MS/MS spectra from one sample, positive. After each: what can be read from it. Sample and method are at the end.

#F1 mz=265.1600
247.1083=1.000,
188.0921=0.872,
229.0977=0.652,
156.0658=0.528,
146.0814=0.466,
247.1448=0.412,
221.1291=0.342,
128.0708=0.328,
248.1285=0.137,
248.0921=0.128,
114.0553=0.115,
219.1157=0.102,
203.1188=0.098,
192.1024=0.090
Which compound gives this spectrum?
Low-mass fragments fit 146.0814 C6H12NO3+. Observed at 2.8 min.

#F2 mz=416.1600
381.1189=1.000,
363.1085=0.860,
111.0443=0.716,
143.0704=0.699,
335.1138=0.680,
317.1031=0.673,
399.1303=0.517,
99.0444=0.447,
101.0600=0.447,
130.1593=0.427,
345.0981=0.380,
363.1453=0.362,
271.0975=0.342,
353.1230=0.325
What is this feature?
Low-mass fragments fit 143.0704 C7H11O3+, 111.0443 C6H7O2+, 99.0444 C5H7O2+. Observed at 3.0 min.

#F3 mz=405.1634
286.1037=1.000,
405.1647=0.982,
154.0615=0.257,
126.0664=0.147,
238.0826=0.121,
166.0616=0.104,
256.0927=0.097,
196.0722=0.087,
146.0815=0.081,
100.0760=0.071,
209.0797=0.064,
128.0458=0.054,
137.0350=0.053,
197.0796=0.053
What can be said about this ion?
Low-mass fragments fit 154.0615 C6H8N3O2+, 146.0815 C6H12NO3+, 126.0664 C5H8N3O+. Ranked ion formulas (unconfirmed): C15H25N4O9+ (100% of fragment height). Observed at 3.0 min.

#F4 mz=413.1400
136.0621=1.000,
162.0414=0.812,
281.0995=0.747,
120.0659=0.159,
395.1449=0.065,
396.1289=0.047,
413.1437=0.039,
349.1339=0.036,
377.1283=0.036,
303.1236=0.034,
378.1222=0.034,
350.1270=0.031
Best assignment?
Likely N6-Threonylcarbamoyladenosine, CC(O)C(NC(=O)Nc1ncnc2c1ncn2C1OC(CO)C(O)C1O)C(=O)O (C15H20N6O8, [M+H]+). Class: Purine nucleosides. Observed at 3.0 min.
Candidates for C15H20N6O8 [M+H]+, with the chance of each: 0.74 N6-Threonylcarbamoyladenosine, CC(O)C(NC(=O)Nc1ncnc2c1ncn2C1OC(CO)C(O)C1O)C(=O)O | 0.26 other

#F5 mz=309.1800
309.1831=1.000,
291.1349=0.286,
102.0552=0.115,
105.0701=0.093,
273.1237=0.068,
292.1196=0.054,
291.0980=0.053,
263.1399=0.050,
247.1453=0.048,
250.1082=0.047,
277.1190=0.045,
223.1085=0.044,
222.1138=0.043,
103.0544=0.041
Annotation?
Low-mass fragments fit 105.0701 C8H9+, 103.0544 C8H7+, 102.0552 C4H8NO2+. Observed at 2.6 min.

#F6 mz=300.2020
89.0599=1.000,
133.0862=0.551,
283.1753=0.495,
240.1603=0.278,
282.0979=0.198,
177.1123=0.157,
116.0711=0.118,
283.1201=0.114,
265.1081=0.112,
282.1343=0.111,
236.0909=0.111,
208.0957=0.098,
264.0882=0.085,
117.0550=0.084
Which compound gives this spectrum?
Mass differences fit NH3 to 283.1753. Likely Hexaethylene glycol, OCCOCCOCCOCCOCCOCCO (C12H26O7, [M+NH4]+). Class: Organooxygen compounds. Observed at 2.9 min.
Candidates for C12H26O7 [M+NH4]+, with the chance of each: 0.86 Hexaethylene glycol, OCCOCCOCCOCCOCCOCCO | 0.14 other

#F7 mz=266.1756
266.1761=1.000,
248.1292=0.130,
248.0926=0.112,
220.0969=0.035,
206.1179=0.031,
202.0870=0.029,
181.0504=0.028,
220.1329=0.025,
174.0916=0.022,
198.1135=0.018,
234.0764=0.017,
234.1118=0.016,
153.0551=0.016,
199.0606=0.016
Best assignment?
Mass differences fit C2H6O to 220.1329, C5H8 to 198.1135. Ion formula probably C15H24NO3+. Observed at 2.5 min.

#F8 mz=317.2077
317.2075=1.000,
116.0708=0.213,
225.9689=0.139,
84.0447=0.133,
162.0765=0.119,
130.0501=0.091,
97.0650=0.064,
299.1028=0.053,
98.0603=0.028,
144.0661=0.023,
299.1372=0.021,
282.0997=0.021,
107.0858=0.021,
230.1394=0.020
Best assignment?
Ion formula probably C15H29N2O5+. A better scan would help confirm this. Observed at 2.8 min.

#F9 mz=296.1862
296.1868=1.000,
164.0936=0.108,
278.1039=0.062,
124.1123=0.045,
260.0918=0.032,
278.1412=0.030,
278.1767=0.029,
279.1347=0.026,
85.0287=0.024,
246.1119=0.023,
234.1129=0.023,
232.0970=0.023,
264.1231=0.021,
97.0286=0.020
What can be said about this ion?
Mass differences fit H2O to 278.1767. Ion formula probably C16H26NO4+. A better scan would help confirm this. Observed at 2.5 min.

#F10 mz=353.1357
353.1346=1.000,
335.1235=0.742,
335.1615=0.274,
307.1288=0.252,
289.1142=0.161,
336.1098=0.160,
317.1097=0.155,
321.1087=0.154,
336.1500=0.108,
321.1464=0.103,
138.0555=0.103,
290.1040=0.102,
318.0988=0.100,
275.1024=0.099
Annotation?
Mass differences fit NH3 to 336.1098, CH4O to 321.1087, H2O + NH3 to 318.0988. Low-mass fragments fit 138.0555 C7H8NO2+. Observed at 2.7 min.

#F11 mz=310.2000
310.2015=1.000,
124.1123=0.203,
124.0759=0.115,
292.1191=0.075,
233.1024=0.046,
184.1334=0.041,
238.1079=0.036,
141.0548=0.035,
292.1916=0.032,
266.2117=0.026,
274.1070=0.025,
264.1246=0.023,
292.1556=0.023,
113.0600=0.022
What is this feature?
Low-mass fragments fit 141.0548 C7H9O3+, 124.1123 C8H14N+, 124.0759 C7H10NO+. Observed at 2.9 min.

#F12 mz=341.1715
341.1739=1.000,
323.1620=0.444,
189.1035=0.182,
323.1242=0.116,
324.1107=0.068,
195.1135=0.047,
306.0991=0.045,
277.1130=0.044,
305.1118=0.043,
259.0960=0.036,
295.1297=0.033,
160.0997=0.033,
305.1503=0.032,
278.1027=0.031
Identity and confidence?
Mass differences fit H2O to 323.1620, C6H10O4 to 195.1135. Observed at 2.7 min.

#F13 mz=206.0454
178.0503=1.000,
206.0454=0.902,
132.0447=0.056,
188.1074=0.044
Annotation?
Mass differences fit CO to 178.0503. Tentatively xanthurenic acid, O=C(O)c1cc(O)c2cccc(O)c2n1 (C10H7NO4, [M+H]+). Class: Quinolines and derivatives. Observed at 2.6 min.
Candidates for C10H7NO4 [M+H]+, with the chance of each: 0.58 xanthurenic acid, O=C(O)c1cc(O)c2cccc(O)c2n1 | 0.05 6-hydroxykynurenic acid, O=C(O)c1cc(=O)c2cc(O)ccc2[nH]1 | 0.37 other

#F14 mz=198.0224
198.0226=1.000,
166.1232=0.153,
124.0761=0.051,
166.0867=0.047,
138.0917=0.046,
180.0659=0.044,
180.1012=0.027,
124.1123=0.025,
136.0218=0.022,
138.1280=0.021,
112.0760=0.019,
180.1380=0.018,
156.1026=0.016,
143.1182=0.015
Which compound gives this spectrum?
Unassigned. Observed at 2.5 min.

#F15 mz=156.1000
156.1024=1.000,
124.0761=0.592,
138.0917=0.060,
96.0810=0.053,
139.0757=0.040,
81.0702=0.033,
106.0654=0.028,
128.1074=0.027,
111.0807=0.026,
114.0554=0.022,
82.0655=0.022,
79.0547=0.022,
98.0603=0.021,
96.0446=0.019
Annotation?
C8H14NO2+; most likely C8H13NO2 as [M+H]+. No structure assigned. Observed at 2.7 min.

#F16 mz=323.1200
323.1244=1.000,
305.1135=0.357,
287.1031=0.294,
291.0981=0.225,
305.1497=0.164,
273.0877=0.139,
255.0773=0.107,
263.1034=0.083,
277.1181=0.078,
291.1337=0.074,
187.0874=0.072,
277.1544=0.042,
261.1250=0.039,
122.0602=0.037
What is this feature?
Low-mass fragments fit 122.0602 C7H8NO+. Observed at 2.6 min.

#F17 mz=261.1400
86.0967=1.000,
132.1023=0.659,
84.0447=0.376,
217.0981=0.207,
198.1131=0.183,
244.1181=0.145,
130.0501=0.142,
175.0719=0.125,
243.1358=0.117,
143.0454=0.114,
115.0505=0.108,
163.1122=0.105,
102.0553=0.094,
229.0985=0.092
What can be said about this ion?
Low-mass fragments fit 132.1023 C6H14NO2+, 86.0967 C5H12N+, 84.0447 C4H6NO+. Observed at 2.6 min.

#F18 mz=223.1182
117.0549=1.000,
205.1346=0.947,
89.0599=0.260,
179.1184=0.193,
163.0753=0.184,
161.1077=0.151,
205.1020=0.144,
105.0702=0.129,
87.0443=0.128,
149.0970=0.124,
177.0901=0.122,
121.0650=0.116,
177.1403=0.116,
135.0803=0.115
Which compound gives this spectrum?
C9H19O6+; most likely C9H18O6 as [M+H]+. No structure assigned. Observed at 2.9 min.

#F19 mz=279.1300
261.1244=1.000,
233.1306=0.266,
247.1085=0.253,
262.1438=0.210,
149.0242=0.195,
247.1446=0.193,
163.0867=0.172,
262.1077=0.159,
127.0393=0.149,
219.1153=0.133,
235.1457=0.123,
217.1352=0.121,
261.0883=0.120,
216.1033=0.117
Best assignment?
Low-mass fragments fit 127.0393 C6H7O3+. Observed at 2.7 min.

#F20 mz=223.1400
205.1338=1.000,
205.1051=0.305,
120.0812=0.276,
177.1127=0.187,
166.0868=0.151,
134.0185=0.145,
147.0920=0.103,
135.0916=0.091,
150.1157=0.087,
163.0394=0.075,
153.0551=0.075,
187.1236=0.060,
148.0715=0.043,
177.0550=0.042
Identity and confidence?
Unknown. Observed at 2.5 min.

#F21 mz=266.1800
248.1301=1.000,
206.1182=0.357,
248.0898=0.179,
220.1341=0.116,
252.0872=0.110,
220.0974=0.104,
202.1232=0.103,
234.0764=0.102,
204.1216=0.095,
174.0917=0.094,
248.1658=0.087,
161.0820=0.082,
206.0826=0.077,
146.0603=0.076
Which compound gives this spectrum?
No confident match or formula. Observed at 2.7 min.

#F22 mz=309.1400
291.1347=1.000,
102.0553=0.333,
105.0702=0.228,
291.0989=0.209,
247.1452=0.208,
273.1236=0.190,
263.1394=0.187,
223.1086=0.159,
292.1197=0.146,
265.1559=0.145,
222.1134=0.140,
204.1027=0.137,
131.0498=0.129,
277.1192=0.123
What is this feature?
Low-mass fragments fit 105.0702 C8H9+, 102.0553 C4H8NO2+. Observed at 2.6 min.

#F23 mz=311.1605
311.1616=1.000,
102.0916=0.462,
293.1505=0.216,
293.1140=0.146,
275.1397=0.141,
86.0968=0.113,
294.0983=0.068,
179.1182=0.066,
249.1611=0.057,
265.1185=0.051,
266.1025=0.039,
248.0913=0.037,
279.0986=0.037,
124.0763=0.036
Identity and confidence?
Mass differences fit H2O to 293.1505, 2 H2O to 275.1397, C2H6O to 265.1185, C5H8O4 to 179.1182. Ion formula probably C15H23N2O5+. This ion alone may not settle the call. Observed at 2.5 min.

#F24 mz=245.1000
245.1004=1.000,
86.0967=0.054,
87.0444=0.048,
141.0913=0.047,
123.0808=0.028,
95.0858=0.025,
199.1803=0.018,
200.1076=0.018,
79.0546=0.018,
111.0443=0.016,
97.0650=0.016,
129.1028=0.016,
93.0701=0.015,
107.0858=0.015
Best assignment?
Low-mass fragments fit 95.0858 C7H11+, 87.0444 C4H7O2+, 86.0967 C5H12N+. Observed at 2.8 min.

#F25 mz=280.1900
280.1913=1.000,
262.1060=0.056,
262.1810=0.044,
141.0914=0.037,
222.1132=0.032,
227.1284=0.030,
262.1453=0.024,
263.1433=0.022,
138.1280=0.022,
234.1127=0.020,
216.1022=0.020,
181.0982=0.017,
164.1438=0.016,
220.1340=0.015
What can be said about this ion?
Ion formula probably C16H26NO3+. Observed at 2.7 min.

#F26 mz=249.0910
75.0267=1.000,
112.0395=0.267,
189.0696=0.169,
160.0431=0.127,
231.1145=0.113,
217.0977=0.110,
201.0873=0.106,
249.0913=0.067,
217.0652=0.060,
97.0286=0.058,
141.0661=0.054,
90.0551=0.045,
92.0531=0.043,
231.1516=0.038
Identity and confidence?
Mass differences fit CH4S to 201.0873, C2H4O2 to 189.0696. C9H17N2O4S+; most likely C9H16N2O4S as [M+H]+. No structure assigned. Observed at 3.0 min.
Candidates for C9H16N2O4S [M+H]+, with the chance of each: 0.11 CSC(C)C(=O)NCC(=O)NC(C)C(=O)O (in silico) | 0.89 other

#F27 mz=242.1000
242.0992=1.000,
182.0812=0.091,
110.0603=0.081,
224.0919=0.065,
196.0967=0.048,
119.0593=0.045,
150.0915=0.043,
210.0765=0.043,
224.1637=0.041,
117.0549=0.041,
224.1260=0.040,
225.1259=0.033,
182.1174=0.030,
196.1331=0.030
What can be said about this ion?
Ion formula probably C9H17NNaO5+. A better scan would help confirm this. Observed at 2.8 min.

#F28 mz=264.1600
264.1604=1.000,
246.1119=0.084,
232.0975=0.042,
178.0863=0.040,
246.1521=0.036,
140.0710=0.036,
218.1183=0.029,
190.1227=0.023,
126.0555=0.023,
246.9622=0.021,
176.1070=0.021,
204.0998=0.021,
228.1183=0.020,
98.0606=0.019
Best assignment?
Mass differences fit C2H6O to 218.1183. Composition C15H22NO3+; not identified further. Observed at 2.8 min.

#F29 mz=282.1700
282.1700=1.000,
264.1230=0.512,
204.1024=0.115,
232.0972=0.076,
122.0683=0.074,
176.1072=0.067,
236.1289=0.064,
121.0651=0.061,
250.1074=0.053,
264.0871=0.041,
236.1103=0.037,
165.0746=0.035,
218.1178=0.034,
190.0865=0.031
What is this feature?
Mass differences fit C2H6O to 236.1289. C15H24NO4+; most likely C15H23NO4 as [M+H]+. No structure assigned. Observed at 3.0 min.

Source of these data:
Source given for the study: environmental samples
Mass spectrometer: Q Exactive
Material: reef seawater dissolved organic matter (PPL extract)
Setting: coral reef, Moorea
Extract: solid-phase extraction (PPL)
Data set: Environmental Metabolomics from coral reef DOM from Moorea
